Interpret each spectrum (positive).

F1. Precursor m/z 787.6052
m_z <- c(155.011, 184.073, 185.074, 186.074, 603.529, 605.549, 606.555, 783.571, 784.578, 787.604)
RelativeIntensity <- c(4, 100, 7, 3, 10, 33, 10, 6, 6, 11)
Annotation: Best ion formula, uncertain: C44H85NO8P+. The selected precursor is its M+1 isotope peak. Confidence 0.77. It comes off at 6.8 min.

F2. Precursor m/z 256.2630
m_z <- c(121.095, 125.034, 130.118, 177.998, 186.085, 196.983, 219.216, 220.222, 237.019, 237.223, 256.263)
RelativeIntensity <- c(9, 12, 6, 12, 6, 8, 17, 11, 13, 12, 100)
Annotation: Best ion formula, uncertain: C16H34NO+. This scan alone may not settle the call. It comes off at 6.7 min.

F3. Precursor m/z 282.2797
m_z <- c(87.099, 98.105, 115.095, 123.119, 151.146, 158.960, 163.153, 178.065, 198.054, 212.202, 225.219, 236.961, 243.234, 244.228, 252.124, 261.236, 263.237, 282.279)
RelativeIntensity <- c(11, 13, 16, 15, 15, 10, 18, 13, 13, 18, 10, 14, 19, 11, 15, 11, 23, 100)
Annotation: The ion is C18H36NO+. This scan alone may not settle the call. Some main peaks are unassigned, so the spectrum may be mixed. It comes off at 6.8 min.

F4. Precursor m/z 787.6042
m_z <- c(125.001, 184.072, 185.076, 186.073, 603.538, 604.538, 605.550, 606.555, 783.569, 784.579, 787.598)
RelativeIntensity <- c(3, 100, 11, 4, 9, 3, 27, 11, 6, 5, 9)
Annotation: The ion is C44H85NO8P+. Class: Glycerophospholipids. The selected precursor is its M+1 isotope peak. Confidence 0.91. It comes off at 7.0 min.

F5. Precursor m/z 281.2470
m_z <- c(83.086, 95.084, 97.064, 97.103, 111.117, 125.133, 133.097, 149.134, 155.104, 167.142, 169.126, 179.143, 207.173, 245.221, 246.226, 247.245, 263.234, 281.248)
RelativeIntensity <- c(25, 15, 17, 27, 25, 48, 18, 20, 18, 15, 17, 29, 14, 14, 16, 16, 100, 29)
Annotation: The ion is C18H33O2+. It comes off at 7.1 min.

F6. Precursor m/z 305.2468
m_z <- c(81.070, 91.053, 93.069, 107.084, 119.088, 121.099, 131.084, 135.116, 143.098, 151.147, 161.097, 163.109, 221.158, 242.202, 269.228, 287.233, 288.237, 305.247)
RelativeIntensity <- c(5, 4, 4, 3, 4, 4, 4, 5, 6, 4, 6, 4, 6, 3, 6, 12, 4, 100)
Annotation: The ion is C20H33O2+. It comes off at 7.0 min.

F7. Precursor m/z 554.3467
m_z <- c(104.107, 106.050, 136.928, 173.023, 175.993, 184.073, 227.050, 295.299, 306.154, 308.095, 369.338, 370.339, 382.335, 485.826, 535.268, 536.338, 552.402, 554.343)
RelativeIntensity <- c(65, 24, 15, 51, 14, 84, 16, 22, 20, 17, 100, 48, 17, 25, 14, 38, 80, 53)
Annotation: The ion is C26H53NO9P+. This scan alone may not settle the call. It comes off at 6.7 min.

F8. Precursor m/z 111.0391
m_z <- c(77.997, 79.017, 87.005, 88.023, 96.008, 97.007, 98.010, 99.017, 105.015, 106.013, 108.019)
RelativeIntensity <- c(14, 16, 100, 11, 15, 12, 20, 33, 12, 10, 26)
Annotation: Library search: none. Formula: undetermined. It comes off at 6.3 min.

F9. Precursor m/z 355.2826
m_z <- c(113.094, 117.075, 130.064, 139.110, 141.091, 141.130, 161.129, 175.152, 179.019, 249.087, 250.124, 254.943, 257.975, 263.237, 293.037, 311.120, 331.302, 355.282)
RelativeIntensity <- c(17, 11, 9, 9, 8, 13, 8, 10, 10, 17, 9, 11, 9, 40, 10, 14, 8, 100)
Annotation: A weak lead: MG 18:2, C21H38O4, [M+H]+. It comes off at 6.3 min.

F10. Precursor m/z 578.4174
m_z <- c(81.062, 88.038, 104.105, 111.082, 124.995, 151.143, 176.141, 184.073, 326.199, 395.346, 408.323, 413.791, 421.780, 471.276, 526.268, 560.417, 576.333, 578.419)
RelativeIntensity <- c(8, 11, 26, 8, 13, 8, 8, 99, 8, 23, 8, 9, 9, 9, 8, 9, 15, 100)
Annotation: Likely the lipid LPC 22:1 (C30H60NO7P, [M+H]+). Confidence 0.75. It comes off at 6.8 min.
Fragment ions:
  88.038 C3H6NO2+
  184.073 C5H15NO4P+
  408.323 C21H47NO4P+
  578.419 C30H61NO7P+ (precursor)

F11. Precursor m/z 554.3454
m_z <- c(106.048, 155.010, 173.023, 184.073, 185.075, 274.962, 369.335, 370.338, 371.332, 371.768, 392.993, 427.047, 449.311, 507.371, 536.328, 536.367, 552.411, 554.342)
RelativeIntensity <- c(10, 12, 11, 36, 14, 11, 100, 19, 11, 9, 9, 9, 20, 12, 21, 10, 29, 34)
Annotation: A weak lead: LPS 20:0, C26H52NO9P, [M+H]+. Confidence 0.66. It comes off at 6.7 min.
Fragment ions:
  155.010 C3H8O5P+
  184.073 C5H15NO4P+
  369.335 C23H45O3+
  554.342 C26H53NO9P+ (precursor)

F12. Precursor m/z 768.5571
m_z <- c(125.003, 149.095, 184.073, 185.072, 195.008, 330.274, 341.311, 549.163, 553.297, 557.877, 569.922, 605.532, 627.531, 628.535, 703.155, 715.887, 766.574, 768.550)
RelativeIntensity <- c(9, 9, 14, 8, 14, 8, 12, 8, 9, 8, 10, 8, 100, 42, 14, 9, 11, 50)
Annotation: Best ion formula, uncertain: C43H79NO8P+. Confidence 0.59. It comes off at 6.3 min.
Fragment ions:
  149.095 C10H13O+
  184.073 C5H15NO4P+
  627.531 C41H71O4+
  768.550 C43H79NO8P+ (precursor)

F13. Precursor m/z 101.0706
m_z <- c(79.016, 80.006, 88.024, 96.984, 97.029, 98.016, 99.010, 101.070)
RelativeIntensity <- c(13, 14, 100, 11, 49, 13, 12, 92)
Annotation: Ion C4H9N2O+, likely [M+H]+ of C4H8N2O; structure open. Some main peaks are unassigned, so the spectrum may be mixed. It comes off at 6.2 min.

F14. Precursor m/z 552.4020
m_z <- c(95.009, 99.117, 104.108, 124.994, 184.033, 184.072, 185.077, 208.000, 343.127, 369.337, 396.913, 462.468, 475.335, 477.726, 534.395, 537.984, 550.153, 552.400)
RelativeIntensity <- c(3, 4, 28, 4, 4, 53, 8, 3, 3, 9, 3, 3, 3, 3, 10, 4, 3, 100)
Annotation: A weak lead: LPC 20:0, C28H58NO7P, [M+H]+. Confidence 0.58. It comes off at 6.6 min.
Fragment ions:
  99.117 C7H15+
  184.072 C5H15NO4P+
  369.337 C23H45O3+
  552.400 C28H59NO7P+ (precursor)

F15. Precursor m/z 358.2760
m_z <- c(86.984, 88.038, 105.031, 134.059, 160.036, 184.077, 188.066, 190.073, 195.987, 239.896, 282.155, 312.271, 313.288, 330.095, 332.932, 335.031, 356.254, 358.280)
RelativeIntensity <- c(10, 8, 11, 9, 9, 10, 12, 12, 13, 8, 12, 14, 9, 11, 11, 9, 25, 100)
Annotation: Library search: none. Formula: undetermined. Mass differences fit CH2O2 to 312.271. Fragments with one fitting formula: 88.038 C3H6NO2+. It comes off at 6.5 min.

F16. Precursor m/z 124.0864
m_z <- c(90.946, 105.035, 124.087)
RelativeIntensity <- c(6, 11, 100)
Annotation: The ion is C6H10N3+. This scan alone may not settle the call. It comes off at 6.5 min.

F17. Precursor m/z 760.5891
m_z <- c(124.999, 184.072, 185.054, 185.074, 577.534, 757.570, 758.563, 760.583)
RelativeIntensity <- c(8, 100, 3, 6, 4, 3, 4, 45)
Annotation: Ion C42H83NO8P+, likely [M+H]+ of C42H82NO8P; structure open. Confidence 0.92. It comes off at 6.2 min.
Fragment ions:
  124.999 C2H6O4P+
  184.072 C5H15NO4P+
  760.583 C42H83NO8P+ (precursor)

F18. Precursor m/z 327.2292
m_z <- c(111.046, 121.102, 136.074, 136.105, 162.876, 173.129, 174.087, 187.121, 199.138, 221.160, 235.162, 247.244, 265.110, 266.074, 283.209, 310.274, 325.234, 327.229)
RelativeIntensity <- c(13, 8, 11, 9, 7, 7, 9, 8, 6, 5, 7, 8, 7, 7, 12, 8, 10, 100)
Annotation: The ion is C20H32NaO2+. Another ion of the same compound would help confirm this. It comes off at 7.0 min.

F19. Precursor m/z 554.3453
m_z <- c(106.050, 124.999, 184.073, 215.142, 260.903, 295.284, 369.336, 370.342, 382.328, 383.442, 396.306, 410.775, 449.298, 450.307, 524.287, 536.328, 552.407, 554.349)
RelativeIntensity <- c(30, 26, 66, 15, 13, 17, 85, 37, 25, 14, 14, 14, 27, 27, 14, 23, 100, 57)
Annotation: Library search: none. Formula: undetermined. Fragments with one fitting formula: 106.050 C3H8NO3+. It comes off at 6.7 min.

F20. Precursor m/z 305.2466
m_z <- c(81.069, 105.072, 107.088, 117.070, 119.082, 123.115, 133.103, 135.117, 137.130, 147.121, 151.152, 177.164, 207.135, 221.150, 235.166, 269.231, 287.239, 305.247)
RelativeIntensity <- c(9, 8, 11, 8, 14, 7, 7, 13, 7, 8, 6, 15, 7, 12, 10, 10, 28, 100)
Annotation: The ion is C20H33O2+. It comes off at 7.0 min.

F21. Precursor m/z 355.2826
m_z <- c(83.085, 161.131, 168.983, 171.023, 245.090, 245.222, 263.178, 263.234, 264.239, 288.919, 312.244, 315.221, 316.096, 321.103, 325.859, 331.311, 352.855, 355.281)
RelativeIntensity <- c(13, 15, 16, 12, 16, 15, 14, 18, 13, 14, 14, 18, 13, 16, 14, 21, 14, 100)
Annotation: Best ion formula, uncertain: C21H39O4+. Some main peaks are unassigned, so the spectrum may be mixed. It comes off at 6.2 min.

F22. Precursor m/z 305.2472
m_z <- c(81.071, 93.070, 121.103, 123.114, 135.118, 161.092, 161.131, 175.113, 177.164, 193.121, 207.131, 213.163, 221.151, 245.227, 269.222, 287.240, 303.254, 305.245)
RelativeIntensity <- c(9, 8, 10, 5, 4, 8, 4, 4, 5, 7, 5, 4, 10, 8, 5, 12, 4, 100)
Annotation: The ion is C20H33O2+. It comes off at 7.0 min.

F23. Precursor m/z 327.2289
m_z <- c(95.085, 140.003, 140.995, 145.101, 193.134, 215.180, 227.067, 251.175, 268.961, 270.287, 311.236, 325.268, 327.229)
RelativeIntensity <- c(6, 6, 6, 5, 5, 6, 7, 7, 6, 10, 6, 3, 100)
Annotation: The ion is C20H32NaO2+. Another ion of the same compound would help confirm this. It comes off at 7.0 min.

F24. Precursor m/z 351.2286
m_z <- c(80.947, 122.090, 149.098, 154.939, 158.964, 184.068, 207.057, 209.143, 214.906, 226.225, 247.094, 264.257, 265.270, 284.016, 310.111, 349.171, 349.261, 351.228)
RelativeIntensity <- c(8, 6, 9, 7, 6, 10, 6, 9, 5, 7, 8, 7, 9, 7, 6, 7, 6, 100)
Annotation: The ion is C22H32NaO2+. Another ion of the same compound would help confirm this. It comes off at 6.9 min.

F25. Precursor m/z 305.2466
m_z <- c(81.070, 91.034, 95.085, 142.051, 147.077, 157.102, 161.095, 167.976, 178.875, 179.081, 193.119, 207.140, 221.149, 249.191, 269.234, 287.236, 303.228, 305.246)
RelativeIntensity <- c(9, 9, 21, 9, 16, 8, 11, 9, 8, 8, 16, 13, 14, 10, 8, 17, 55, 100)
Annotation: The ion is C20H33O2+. It comes off at 7.1 min.

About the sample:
Organism or sample type: Mus musculus
MS platform: maXis
Health: autism spectrum disorder model
Study: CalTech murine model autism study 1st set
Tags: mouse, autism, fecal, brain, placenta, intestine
